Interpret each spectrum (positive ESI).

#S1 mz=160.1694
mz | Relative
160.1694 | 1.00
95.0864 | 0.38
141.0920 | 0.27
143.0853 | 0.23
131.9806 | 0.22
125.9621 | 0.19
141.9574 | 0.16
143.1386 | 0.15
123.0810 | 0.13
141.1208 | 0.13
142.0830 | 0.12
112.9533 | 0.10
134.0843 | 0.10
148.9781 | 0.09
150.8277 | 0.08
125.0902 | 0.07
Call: Unassigned. Retention 2.5 min.

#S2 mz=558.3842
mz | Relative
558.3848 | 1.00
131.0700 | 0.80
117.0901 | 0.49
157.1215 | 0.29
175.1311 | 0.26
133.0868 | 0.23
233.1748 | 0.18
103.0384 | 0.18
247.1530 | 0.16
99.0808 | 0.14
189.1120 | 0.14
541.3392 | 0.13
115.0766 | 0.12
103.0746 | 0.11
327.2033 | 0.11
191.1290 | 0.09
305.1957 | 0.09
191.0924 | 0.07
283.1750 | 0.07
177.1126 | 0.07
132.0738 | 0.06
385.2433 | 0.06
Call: Low-mass fragments fit 103.0384 C4H7O3+. Retention 4.4 min.

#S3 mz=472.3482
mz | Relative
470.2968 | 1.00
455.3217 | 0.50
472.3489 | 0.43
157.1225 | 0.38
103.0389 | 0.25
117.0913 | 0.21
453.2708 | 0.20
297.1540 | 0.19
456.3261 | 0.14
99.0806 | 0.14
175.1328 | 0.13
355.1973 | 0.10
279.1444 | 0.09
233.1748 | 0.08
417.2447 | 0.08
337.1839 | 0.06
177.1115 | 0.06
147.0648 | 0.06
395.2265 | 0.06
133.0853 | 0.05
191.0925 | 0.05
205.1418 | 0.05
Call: Tentative composition C22H50NO9+. The call may need more than this one scan. Estimated probability 0.53. Retention 4.0 min.
Assigned peaks: 472.3489 precursor; 455.3217 C22H47O9+ (NH3 lost); 233.1748 C12H25O4+; 205.1418 C10H21O4+; 191.0925 C8H15O5+; 177.1115 C8H17O4+; 157.1225 C9H17O2+; 147.0648 C6H11O4+; 133.0853 C6H13O3+; 117.0913 C6H13O2+; 103.0389 C4H7O3+; 99.0806 C6H11O+
Chance of each structure for C22H46O9 [M+NH4]+: CCCCCCOCCOCCOCCOCCOCCOCCOCCOCCO, p=8%; CCC(C)CCOCCOCCOCCOCCOCCOCCOCCOCCO, p=4%; something else, p=88%

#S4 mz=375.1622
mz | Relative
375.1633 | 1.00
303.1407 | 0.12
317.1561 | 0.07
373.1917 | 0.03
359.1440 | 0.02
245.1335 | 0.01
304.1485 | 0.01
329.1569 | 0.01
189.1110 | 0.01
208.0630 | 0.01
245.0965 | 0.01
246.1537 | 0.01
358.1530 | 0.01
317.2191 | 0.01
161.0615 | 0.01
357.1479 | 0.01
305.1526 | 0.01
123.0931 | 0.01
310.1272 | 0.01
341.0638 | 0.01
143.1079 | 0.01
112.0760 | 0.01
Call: Losses from the precursor: CH2O2 to 329.1569. Retention 3.1 min.

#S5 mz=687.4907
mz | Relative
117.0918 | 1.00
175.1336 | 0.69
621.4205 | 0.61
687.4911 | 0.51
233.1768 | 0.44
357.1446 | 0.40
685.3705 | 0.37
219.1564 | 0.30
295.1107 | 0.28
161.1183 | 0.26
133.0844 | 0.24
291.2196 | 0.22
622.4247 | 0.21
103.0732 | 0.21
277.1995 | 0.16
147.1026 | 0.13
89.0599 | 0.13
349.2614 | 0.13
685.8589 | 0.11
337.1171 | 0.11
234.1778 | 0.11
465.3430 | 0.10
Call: Low-mass fragments fit 117.0918 C6H13O2+, 89.0599 C4H9O2+. Retention 5.2 min.

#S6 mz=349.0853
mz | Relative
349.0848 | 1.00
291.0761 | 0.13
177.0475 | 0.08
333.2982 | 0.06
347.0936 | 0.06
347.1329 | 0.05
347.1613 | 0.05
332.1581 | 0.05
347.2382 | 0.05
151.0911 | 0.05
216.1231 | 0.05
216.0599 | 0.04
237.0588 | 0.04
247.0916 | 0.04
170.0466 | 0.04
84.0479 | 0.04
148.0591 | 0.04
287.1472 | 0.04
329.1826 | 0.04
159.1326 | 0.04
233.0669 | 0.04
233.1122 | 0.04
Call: No confident match or formula. Retention 2.0 min.

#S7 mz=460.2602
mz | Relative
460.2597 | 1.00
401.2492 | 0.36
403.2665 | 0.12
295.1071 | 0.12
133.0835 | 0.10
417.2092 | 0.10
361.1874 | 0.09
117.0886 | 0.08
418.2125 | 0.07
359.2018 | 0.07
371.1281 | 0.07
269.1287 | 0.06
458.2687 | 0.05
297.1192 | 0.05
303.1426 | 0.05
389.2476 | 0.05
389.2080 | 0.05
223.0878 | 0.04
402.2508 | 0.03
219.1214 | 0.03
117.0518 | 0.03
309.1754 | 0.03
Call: Losses from the precursor: C3H6 to 418.2125. Retention 4.6 min.

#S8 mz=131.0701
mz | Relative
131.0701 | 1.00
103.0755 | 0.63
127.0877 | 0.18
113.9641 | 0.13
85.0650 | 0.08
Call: Likely formula C6H10O3 ([M+H]+, ion C6H11O3+). Estimated probability 0.89. Retention 2.3 min.
Assigned peaks: 131.0701 precursor; 103.0755 C5H11O2+ (CO lost); 85.0650 C5H9O+ (CH2O2 lost)
Chance of each structure for C6H10O3 [M+H]+: 3-hydroxy-4-methyloxan-2-one, CC1CCOC(=O)C1O, p=18%; (2-propyloxiran-2-yl) formate, CCCC1(OC=O)CO1, p=15%; [(4S)-4-methyloxolan-3-yl] formate, CC1COCC1OC=O, p=10%; something else, p=57%

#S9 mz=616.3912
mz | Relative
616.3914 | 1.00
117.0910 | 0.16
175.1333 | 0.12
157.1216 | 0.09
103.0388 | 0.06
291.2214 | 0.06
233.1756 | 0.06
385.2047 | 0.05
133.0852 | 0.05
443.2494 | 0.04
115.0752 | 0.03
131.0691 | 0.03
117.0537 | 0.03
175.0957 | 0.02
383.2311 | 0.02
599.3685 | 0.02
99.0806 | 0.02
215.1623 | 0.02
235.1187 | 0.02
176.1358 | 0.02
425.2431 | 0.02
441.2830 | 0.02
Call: Low-mass fragments fit 117.0537 C5H9O3+, 103.0388 C4H7O3+. Retention 4.5 min.

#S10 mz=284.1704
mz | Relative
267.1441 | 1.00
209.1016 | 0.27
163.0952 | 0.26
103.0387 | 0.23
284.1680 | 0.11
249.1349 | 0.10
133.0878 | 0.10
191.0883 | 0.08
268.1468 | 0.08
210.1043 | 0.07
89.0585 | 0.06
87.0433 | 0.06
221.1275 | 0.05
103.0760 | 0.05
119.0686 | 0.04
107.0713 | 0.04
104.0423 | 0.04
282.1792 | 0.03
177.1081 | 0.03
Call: Losses from the precursor: NH3 to 267.1441. Tentative formulas, best first: C11H26NO7+ (score 0.72, explains 65%). Under C11H26NO7+: peaks explained: 267.1441 C11H23O7+, 249.1349 C11H21O6+, 209.1016 C8H17O6+, 163.0952 C7H15O4+, 103.0760 C5H11O2+, 103.0387 C4H7O3+, 89.0585 C4H9O2+, 87.0433 C4H7O2+. Retention 2.2 min.

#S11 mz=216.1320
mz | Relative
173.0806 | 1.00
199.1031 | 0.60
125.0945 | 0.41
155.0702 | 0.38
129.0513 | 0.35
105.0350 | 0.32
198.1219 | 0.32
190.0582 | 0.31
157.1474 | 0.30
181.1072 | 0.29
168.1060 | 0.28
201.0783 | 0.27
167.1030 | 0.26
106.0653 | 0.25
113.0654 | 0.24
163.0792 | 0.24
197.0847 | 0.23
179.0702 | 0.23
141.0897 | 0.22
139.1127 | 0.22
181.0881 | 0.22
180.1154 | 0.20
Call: Losses from the precursor: H2O to 198.1219. Low-mass fragments fit 139.1127 C9H15O+. Retention 0.9 min.

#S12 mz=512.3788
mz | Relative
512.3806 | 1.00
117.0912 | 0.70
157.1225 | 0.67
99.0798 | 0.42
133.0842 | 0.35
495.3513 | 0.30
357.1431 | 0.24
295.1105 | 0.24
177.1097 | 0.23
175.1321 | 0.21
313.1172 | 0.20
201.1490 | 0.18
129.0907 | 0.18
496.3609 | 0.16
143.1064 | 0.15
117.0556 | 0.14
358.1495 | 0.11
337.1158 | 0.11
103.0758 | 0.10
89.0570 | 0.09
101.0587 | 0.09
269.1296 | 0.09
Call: Losses from the precursor: NH3 to 495.3513. Retention 5.1 min.

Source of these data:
Acquired on: maXis
Sample metadata: run type: blank
Title: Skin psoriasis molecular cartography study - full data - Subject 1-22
